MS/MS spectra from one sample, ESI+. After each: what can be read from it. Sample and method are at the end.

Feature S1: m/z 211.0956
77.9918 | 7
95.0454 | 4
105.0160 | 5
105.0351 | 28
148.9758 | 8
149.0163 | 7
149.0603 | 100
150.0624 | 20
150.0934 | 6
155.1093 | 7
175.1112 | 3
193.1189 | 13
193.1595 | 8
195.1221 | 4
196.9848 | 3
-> [M+H]+ of C11H14O4, probably 2-(2-Hydroxyethoxy)ethyl benzoate, O=C(OCCOCCO)c1ccccc1. This scan alone may not settle the call. tR 4.4 min.
Peaks:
149.0603 = C9H9O2+ (*CCOC(=O)c1ccccc1)
105.0351 = C7H5O+ benzoyl
Candidates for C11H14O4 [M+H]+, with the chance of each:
2-(2-Hydroxyethoxy)ethyl benzoate, O=C(OCCOCCO)c1ccccc1 (77%)
none of these (23%)

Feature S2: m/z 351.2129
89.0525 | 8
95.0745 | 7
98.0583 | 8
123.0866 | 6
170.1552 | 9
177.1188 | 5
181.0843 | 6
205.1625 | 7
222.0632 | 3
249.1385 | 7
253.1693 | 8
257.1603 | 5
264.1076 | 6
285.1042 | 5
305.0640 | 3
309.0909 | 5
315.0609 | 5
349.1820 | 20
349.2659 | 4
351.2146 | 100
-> Ion formula probably C18H32NaO5+. Another ion of the same compound would help confirm this. tR 4.4 min.

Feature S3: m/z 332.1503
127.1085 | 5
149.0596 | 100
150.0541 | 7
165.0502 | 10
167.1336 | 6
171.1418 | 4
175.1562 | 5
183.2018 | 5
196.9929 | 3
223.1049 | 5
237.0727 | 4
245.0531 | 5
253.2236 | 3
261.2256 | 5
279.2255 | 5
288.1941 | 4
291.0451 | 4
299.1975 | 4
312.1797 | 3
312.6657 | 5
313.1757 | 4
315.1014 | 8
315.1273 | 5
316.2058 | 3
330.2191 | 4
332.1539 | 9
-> Ion formula probably C18H22NO5+. This scan alone may not settle the call. tR 4.9 min.
Peaks:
150.0541 = C8H8NO2+
149.0596 = C9H9O2+
Candidates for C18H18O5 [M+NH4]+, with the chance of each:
Diethylene glycol dibenzoate, O=C(OCCOCCOC(=O)c1ccccc1)c1ccccc1 (27%)
none of these (73%)

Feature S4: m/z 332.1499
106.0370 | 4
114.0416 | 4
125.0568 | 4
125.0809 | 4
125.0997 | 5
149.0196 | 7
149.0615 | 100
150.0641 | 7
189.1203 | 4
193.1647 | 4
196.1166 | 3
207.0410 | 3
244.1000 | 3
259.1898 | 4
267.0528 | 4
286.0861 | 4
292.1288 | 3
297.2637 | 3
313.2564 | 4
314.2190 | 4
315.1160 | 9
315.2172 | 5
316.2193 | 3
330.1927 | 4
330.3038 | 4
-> Composition C18H22NO5+; not identified further. This scan alone may not settle the call. tR 5.1 min.
Peaks:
149.0615 = C9H9O2+

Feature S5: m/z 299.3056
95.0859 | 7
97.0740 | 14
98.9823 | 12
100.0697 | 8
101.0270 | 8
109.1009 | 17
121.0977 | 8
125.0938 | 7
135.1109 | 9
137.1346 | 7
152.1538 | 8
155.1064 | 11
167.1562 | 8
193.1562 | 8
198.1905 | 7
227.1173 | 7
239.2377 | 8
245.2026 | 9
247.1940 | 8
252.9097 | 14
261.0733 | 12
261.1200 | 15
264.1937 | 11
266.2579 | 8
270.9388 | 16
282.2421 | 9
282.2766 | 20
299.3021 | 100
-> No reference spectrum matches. Formula: undetermined. tR 4.4 min.

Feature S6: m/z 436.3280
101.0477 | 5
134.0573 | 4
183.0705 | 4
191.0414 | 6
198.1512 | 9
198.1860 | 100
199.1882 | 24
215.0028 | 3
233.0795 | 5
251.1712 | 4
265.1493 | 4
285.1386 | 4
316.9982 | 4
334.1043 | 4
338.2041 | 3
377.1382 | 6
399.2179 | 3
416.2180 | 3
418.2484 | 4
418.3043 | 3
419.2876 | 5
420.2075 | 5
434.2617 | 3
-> Ion C22H46NO7+, likely [M+H]+ of C22H45NO7; structure open. This scan alone may not settle the call. tR 4.8 min.
Peaks:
198.1860 = C12H24NO+
Candidates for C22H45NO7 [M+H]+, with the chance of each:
CCCCCCCCCC(=O)NCCOCCOCCOCCOCCOCCO (in silico) (21%)
none of these (79%)

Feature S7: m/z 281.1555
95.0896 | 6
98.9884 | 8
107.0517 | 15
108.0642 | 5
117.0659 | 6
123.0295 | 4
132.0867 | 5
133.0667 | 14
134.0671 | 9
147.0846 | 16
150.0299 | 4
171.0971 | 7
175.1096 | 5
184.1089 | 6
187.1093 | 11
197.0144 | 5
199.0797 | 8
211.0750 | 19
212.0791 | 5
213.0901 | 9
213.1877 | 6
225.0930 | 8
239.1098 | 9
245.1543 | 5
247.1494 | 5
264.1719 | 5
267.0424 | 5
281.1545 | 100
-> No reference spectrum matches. Formula: undetermined. Mass differences fit C3H6 to 239.1098, C4H8 to 225.0930. Fragments with one fitting formula: 108.0642 C3H10NO3+. tR 4.5 min.

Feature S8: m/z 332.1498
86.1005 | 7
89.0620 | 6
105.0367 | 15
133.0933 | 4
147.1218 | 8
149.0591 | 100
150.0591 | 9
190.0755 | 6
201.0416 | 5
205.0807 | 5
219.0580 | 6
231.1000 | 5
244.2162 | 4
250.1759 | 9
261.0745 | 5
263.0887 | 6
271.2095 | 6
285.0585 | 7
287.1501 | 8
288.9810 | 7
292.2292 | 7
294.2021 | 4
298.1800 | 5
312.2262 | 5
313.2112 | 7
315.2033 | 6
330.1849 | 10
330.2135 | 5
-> Composition C18H22NO5+; not identified further. This scan alone may not settle the call. tR 4.9 min.
Peaks:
263.0887 = C14H15O5+ loss of C4H7N
261.0745 = C14H13O5+ loss of C4H9N
231.1000 = C14H15O3+
149.0591 = C9H9O2+

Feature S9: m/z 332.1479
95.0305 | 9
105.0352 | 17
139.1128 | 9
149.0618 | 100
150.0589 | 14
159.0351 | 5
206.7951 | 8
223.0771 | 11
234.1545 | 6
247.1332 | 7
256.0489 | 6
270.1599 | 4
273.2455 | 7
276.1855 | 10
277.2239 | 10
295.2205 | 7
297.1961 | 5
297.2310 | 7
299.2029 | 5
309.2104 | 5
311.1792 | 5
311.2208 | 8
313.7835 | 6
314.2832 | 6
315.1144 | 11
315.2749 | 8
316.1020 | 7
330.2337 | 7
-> Composition C18H22NO5+; not identified further. This scan alone may not settle the call. Some main peaks are unassigned, so the spectrum may be mixed. tR 4.8 min.

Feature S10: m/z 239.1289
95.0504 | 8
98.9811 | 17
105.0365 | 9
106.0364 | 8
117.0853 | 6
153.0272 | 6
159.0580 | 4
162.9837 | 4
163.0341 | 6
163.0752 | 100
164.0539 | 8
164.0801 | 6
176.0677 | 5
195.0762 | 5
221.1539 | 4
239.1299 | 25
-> Ion C13H19O4+, likely [M+H]+ of C13H18O4; structure open. Likely class: Benzene and substituted derivatives. This scan alone may not settle the call. tR 4.6 min.
Peaks:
239.1299 = C13H19O4+ (precursor)
163.0752 = C10H11O2+ loss of C3H8O2
95.0504 = C6H7O+
Candidates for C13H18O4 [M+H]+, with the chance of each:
1-(2-hydroxypropoxy)propan-2-yl benzoate, CC(O)COCC(C)OC(=O)c1ccccc1 (17%)
1-(1-hydroxypropan-2-yloxy)propan-2-yl benzoate, CC(CO)OCC(C)OC(=O)c1ccccc1 (8%)
2-(2-hydroxypropoxy)propyl benzoate, CC(O)COC(C)COC(=O)c1ccccc1 (8%)
3-(3-hydroxypropoxy)propyl benzoate, O=C(OCCCOCCCO)c1ccccc1 (5%)
2-(1-hydroxypropan-2-yloxy)propyl benzoate, CC(CO)OC(C)COC(=O)c1ccccc1 (4%)
none of these (58%)

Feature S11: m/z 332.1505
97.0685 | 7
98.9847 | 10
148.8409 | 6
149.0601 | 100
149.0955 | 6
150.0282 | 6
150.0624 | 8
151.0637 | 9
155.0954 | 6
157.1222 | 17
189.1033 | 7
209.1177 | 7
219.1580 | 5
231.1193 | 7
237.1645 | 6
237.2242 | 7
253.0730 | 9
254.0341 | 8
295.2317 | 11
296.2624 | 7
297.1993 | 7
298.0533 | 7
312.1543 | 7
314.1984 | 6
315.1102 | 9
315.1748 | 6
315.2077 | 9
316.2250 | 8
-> Ion formula probably C18H22NO5+. This scan alone may not settle the call. tR 4.4 min.
Peaks:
209.1177 = C12H17O3+
157.1222 = C9H17O2+
149.0955 = C10H13O+
149.0601 = C9H9O2+

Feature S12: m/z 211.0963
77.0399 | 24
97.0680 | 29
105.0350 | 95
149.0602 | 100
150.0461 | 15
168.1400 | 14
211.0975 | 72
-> [M+H]+ of C11H14O4, probably 2-(2-Hydroxyethoxy)ethyl benzoate, O=C(OCCOCCO)c1ccccc1. tR 5.1 min.
Peaks:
211.0975 = C11H15O4+ (precursor)
149.0602 = C9H9O2+ (*CCOC(=O)c1ccccc1)
105.0350 = C7H5O+ benzoyl
77.0399 = C6H5+ phenyl
Candidates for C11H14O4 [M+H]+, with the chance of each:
2-(2-Hydroxyethoxy)ethyl benzoate, O=C(OCCOCCO)c1ccccc1 (72%)
none of these (28%)

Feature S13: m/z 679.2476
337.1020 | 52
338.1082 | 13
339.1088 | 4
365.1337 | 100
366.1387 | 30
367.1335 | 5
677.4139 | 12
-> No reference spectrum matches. Candidate ion formulas, none certain: C29H43O18+ (83% of fragment height). tR 4.9 min.

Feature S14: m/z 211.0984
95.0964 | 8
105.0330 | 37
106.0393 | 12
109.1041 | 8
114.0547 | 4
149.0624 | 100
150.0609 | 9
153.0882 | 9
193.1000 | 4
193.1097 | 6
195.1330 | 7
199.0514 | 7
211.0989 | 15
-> Ion formula probably C11H15O4+. This scan alone may not settle the call. Some main peaks are unassigned, so the spectrum may be mixed. tR 4.5 min.

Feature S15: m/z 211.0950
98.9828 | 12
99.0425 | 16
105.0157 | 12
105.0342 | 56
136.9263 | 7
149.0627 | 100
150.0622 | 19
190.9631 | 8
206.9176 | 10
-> Composition C11H15O4+; not identified further. This scan alone may not settle the call. Some main peaks are unassigned, so the spectrum may be mixed. tR 4.4 min.

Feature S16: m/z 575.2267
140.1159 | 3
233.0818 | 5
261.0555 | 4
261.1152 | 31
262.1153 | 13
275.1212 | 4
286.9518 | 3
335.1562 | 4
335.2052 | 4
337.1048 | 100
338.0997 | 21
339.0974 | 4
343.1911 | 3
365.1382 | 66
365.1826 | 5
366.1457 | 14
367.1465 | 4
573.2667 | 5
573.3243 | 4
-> Ion C31H36NaO9+, likely [M+Na]+ of C31H36O9; structure open. tR 4.5 min.
Peaks:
365.1826 = C16H29O9+
339.0974 = C21H16NaO3+
233.0818 = C13H13O4+

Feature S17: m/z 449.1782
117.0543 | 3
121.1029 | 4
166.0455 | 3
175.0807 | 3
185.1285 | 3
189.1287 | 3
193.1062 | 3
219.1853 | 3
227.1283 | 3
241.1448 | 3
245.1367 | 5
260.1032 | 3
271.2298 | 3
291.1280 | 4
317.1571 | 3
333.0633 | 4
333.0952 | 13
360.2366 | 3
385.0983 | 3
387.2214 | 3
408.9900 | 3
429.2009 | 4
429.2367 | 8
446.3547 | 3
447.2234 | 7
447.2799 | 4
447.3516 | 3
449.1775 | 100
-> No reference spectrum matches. Formula: undetermined. Fragments with one fitting formula: 121.1029 C9H13+, 117.0543 C5H9O3+. tR 4.5 min.

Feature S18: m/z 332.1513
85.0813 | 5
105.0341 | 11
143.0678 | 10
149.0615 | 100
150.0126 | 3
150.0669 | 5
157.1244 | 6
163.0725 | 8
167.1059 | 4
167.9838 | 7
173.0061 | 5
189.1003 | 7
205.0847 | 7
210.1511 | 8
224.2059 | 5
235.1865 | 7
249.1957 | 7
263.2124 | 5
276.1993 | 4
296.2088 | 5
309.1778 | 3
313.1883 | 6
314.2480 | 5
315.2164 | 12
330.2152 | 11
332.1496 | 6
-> Ion formula probably C18H22NO5+. This scan alone may not settle the call. tR 5.1 min.
Peaks:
332.1496 = C18H22NO5+ (precursor)
205.0847 = C12H13O3+
149.0615 = C9H9O2+
105.0341 = C7H5O+

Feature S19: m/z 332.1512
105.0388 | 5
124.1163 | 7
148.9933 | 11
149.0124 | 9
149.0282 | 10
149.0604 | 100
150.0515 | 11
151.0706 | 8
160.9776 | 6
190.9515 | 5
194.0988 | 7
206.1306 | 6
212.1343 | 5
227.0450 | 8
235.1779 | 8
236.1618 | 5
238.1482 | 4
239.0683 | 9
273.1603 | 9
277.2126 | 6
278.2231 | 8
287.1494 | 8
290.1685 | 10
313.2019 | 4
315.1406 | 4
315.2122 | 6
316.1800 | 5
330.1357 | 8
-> Ion formula probably C18H22NO5+. This scan alone may not settle the call. tR 4.4 min.
Peaks:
239.0683 = C15H11O3+ loss of C3H11NO2
149.0604 = C9H9O2+

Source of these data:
Source given for the study: environmental samples
Instrument: maXis
This injection: method: reverse phase C18, positive ESI, maXis II; setting: temperate forest facility; material: soil swab near human cadaver; treatment: cadaver decomposition
Title: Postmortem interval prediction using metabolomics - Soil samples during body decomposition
